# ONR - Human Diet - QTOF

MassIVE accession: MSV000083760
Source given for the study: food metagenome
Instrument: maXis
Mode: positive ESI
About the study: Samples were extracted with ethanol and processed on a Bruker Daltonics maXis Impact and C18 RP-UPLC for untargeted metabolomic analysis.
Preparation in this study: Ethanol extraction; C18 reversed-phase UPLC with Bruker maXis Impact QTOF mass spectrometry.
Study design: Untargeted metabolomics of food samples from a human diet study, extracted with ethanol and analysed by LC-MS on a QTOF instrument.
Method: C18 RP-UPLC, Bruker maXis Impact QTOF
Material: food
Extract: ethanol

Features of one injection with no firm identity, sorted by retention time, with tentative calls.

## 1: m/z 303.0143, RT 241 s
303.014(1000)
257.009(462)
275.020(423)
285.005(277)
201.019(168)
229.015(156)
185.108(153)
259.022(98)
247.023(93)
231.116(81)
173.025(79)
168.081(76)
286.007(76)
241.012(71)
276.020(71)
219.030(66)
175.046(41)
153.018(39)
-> Losses from the precursor: CO to 275.020, CH2O2 to 257.009, C2H2O3 to 229.015. Ranked ion formulas (unconfirmed): C6H13N2O8P2+ (score 0.09, explains 52%). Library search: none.

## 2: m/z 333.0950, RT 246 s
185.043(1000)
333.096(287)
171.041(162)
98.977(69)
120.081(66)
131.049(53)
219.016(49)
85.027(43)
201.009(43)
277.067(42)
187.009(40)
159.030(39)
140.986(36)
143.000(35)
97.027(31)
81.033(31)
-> By mass alone: 171.041 C6H7N2O4+, 120.081 C8H10N+. Ranked ion formulas (unconfirmed): C13H13N6O5+ (score 0.15, explains 75%). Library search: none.

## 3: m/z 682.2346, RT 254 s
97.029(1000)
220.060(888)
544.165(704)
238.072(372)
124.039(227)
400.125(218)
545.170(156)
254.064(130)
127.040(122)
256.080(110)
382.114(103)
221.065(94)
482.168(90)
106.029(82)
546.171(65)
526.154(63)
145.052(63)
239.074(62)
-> C31H40NO16+; most likely C31H39NO16 as [M+H]+. No structure assigned.
Assigned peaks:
97.029 C5H5O2+
106.029 C6H4NO+
124.039 C6H6NO2+
127.040 C6H7O3+
220.060 C11H10NO4+
238.072 C11H12NO5+
382.114 C17H20NO9+
400.125 C17H22NO10+
482.168 C22H28NO11+
544.165 C23H30NO14+

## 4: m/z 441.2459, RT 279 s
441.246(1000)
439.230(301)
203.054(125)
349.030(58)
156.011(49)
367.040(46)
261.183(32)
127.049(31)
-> The ion is C21H38NaO8+. A better scan would help confirm this.

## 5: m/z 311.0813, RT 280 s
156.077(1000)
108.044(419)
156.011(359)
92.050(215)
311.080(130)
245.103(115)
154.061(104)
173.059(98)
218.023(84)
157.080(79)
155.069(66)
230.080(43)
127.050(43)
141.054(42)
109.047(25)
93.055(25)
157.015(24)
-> Likely Sulfadimethoxine, COc1cc(NS(=O)(=O)c2ccc(N)cc2)nc(OC)n1 (C12H14N4O4S, [M+H]+). Likely class: Benzene and substituted derivatives.
Structure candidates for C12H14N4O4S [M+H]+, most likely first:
Sulfadimethoxine, COc1cc(NS(=O)(=O)c2ccc(N)cc2)nc(OC)n1 79%
sulphamoprine, COc1cc(OC)nc(NS(=O)(=O)c2ccc(N)cc2)n1 9%
Sulfadoxine, COc1ncnc(NS(=O)(=O)c2ccc(N)cc2)c1OC 5%
none of these 7%
Assigned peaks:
92.050 C6H6N+
108.044 C6H6NO+
127.050 C5H7N2O2+
154.061 C6H8N3O2+
156.011 C6H6NO2S+
156.077 C6H10N3O2+
218.023 C6H8N3O4S+ (loss of C6H7N)
245.103 C12H13N4O2+ (loss of H2O2S)
311.080 C12H15N4O4S+ (precursor)

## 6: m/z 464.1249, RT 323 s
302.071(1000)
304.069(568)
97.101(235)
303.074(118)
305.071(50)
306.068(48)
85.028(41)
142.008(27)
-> Losses from the precursor: C6H10O5 to 302.071. By mass alone: 97.101 C7H13+. Ranked ion formulas (unconfirmed): C15H30NO11S2+ (score 0.33, explains 100%). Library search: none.

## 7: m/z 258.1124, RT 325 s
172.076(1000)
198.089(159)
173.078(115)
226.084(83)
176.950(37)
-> C15H16NO3+; most likely C15H15NO3 as [M+H]+. No structure assigned. A better scan would help confirm this.
Assigned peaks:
172.076 C11H10NO+ (loss of C4H6O2)

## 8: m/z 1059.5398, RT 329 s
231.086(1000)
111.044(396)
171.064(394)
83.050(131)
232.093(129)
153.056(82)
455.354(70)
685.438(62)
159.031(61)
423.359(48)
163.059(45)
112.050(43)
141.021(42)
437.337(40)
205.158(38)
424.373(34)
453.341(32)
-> C52H83O22+; most likely C52H82O22 as [M+H]+. No structure assigned. Likely class: Prenol lipids. A better scan would help confirm this.
Assigned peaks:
83.050 C5H7O+
111.044 C6H7O2+
231.086 C10H15O6+
455.354 C30H47O3+
685.438 C33H65O14+

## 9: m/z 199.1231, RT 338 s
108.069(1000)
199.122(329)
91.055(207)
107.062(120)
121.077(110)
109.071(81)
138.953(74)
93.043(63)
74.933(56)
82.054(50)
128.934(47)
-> C13H15N2+; most likely C13H14N2 as [M+H]+. No structure assigned. The call may need more than this one scan.
Assigned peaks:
91.055 C7H7+
108.069 C6H8N2+•
199.122 C13H15N2+ (precursor)

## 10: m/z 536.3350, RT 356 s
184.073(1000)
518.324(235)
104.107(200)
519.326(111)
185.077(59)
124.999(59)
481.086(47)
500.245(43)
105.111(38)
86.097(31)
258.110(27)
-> C26H51NO8P+; most likely C26H50NO8P as [M+H]+. No structure assigned. Likely class: Glycerophospholipids.
Assigned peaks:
104.107 C5H14NO+
124.999 C2H6O4P+
184.073 C5H15NO4P+
518.324 C26H49NO7P+ (loss of H2O)

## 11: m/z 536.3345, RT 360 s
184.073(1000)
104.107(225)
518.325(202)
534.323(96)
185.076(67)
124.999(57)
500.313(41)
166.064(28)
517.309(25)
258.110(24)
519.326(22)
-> C26H51NO8P+; most likely C26H50NO8P as [M+H]+. No structure assigned. Likely class: Glycerophospholipids.
Assigned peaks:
104.107 C5H14NO+
184.073 C5H15NO4P+
500.313 C26H47NO6P+ (loss of 2 H2O)
518.325 C26H49NO7P+ (loss of H2O)

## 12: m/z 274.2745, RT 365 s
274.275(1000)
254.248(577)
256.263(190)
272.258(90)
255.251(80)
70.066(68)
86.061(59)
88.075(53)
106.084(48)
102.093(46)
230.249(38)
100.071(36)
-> The ion is C16H36NO2+.

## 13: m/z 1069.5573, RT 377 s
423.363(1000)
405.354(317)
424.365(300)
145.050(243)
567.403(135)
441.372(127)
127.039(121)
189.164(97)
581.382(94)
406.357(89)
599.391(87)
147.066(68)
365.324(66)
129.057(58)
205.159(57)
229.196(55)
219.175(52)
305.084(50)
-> Tentatively Soyasaponin bg, CC1=C(O)C(=O)CC(OC2CC(C)(C)CC3C4=CCC5C6(C)CCC(OC7OC(C(=O)O)C(O)C(O)C7OC7OC(CO)C(O)C(O)C7OC7OC(C)C(O)C(O)C7O)C(C)(CO)C6CCC5(C)C4(C)CCC23C)O1 or a related isomer (C54H84O21, [M+H]+).
Structure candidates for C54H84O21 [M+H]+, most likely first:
Soyasaponin bg, CC1=C(O)C(=O)CC(OC2CC(C)(C)CC3C4=CCC5C6(C)CCC(OC7OC(C(=O)O)C(O)C(O)C7OC7OC(CO)C(O)C(O)C7OC7OC(C)C(O)C(O)C7O)C(C)(CO)C6CCC5(C)C4(C)CCC23C)O1 70%
none of these 30%
Assigned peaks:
127.039 C6H7O3+
145.050 C6H9O4+
147.066 C6H11O4+
189.164 C14H21+
205.159 C14H21O+
219.175 C15H23O+
229.196 C17H25+
423.363 C30H47O+
441.372 C30H49O2+

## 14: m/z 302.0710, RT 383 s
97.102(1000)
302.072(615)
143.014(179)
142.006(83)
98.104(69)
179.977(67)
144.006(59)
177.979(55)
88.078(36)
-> Likely Fenhexamid, CC1(C(=O)Nc2ccc(O)c(Cl)c2Cl)CCCCC1 (C14H17Cl2NO2, [M+H]+).
Structure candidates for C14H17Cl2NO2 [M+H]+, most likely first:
Fenhexamid, CC1(C(=O)Nc2ccc(O)c(Cl)c2Cl)CCCCC1 73%
CC1(C(=O)Nc2cc(Cl)c(O)c(Cl)c2)CCCCC1 10%
none of these 17%
Assigned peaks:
97.102 C7H13+
142.006 C6H5ClNO+
143.014 C6H6ClNO+•
302.072 C14H18Cl2NO2+ (precursor)

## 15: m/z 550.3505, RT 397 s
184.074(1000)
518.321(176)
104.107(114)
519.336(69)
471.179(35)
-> Probably PC 19:1, C27H52NO8P, as [M+H]+.
Assigned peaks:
104.107 C5H14NO+
184.074 C5H15NO4P+

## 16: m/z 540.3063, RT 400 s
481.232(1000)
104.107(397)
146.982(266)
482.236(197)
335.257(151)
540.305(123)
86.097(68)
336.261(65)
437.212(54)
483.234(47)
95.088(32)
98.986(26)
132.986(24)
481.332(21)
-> C26H48NNaO7P+; most likely C26H48NO7P as [M+Na]+. No structure assigned. Likely class: Glycerophospholipids.
Assigned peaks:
86.097 C5H12N+
104.107 C5H14NO+
146.982 C2H5NaO4P+
481.232 C23H39NaO7P+ (loss of C3H9N)
540.305 C26H48NNaO7P+ (precursor)

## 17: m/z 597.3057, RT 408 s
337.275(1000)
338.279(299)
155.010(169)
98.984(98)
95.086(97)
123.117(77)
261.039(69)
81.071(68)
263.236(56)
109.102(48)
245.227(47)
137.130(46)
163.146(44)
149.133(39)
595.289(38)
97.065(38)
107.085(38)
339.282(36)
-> Tentatively the lipid LPI 18:2 (C27H49O12P, [M+H]+).
Assigned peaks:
95.086 C7H11+
98.984 H4O4P+
109.102 C8H13+
123.117 C9H15+
155.010 C3H8O5P+
245.227 C18H29+
261.039 C13H9O6+
337.275 C21H37O3+

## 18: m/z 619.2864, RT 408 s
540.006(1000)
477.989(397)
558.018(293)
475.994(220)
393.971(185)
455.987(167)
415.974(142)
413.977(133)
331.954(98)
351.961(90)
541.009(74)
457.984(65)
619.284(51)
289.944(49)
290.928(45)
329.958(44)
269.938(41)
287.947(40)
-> The ion is C27H49NaO12P+. A better scan would help confirm this. Much of the strong signal is not assigned to this ion.

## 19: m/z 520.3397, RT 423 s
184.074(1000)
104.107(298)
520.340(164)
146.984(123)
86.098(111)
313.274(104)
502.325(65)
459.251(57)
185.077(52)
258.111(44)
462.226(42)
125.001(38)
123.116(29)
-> Tentatively the lipid LPC 18:2 (C26H50NO7P, [M+H]+).
Assigned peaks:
104.107 C5H14NO+
146.984 C4H4O4P+
184.074 C5H15NO4P+
258.111 C8H21NO6P+
313.274 C19H37O3+
520.340 C26H51NO7P+ (precursor)

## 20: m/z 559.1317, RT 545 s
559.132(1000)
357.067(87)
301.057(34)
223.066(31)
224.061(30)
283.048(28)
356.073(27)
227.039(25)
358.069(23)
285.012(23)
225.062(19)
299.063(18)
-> Likely siloxane background ion. A better scan would help confirm this.

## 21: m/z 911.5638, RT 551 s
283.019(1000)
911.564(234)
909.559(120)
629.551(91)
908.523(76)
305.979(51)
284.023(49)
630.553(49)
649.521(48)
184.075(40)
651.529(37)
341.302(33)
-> C47H85NaO13P+; most likely C47H85O13P as [M+Na]+. No structure assigned. Likely class: Glycerophospholipids.
Assigned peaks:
283.019 C6H13NaO9P+

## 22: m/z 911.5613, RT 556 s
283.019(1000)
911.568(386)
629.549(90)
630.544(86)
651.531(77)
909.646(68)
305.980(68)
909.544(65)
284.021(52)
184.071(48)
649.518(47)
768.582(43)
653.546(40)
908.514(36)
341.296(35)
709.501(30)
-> C47H85NaO13P+; most likely C47H85O13P as [M+Na]+. No structure assigned.
Assigned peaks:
283.019 C6H13NaO9P+
911.568 C47H85NaO13P+ (precursor)

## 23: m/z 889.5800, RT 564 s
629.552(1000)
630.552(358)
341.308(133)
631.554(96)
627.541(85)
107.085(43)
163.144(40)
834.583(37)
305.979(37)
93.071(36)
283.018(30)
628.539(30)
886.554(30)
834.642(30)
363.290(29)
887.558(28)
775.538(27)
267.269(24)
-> Tentatively the lipid PI 38:3 (C47H85O13P, [M+H]+).
Assigned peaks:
107.085 C8H11+
629.552 C41H73O4+

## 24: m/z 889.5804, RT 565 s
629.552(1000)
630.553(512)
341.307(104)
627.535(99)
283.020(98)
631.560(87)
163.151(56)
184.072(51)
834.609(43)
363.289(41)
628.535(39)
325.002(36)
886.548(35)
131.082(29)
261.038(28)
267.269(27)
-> Tentatively the lipid PI 38:3 (C47H85O13P, [M+H]+).
Assigned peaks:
341.307 C21H41O3+
363.289 C23H39O3+
627.535 C41H71O4+
629.552 C41H73O4+

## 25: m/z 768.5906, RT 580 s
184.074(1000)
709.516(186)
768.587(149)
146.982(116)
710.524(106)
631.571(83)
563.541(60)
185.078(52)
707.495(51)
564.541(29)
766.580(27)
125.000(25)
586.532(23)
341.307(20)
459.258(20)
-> Probably PC O-36:4, C44H82NO7P, as [M+H]+. A better scan would help confirm this.
Assigned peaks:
184.074 C5H15NO4P+
563.541 C37H71O3+
709.516 C41H74O7P+ (loss of C3H9N)
710.524 C41H75O7P+•
